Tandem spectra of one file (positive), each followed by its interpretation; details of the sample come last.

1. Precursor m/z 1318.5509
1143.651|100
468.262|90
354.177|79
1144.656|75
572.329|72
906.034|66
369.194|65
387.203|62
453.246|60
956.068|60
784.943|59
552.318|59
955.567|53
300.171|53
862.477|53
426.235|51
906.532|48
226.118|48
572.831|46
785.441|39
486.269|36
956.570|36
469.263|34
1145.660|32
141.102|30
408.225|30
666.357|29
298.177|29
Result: Low-mass fragments fit 141.102 C7H13N2O+. No formula scored well. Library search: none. It comes off at 4.7 min.

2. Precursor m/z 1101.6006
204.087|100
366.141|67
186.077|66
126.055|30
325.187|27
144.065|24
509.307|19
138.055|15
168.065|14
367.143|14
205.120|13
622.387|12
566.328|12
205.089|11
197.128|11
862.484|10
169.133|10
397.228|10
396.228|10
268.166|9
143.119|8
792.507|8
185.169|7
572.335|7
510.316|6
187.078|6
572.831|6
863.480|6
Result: Low-mass fragments fit 168.065 C8H10NO3+, 126.055 C6H8NO2+. No formula scored well. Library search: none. It comes off at 4.4 min.

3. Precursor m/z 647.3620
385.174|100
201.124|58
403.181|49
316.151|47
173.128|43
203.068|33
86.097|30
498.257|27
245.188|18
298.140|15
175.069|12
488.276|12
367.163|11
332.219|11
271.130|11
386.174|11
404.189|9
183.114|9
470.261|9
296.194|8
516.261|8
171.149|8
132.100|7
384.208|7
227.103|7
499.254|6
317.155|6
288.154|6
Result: Tentative composition C28H51N6O11+. (p = 0.80). It comes off at 3.7 min.
Fragment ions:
  m/z 488.276 C26H38N3O6+
  m/z 384.208 C13H30N5O8+
  m/z 367.163 C18H25NO7+•
  m/z 316.151 C15H24O7+•
  m/z 298.140 C13H20N3O5+
  m/z 271.130 C13H15N6O+
  m/z 245.188 C15H23N3+•
  m/z 227.103 C10H15N2O4+
  m/z 203.068 C8H7N6O+
  m/z 201.124 C9H17N2O3+
  m/z 173.128 C8H17N2O2+
  m/z 171.149 C9H19N2O+
  m/z 86.097 C5H12N+

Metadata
Organism: Homo sapiens
MS platform: maXis
Study design: Human breast milk from mothers of late preterm infants was profiled by untargeted metabolomics.
Preparation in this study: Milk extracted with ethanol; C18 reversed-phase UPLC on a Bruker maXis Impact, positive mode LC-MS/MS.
Clinical group: healthy
Material: breast milk
Extract: ethanol
Method: C18 RP-UPLC, positive mode, Bruker maXis Impact
Accession: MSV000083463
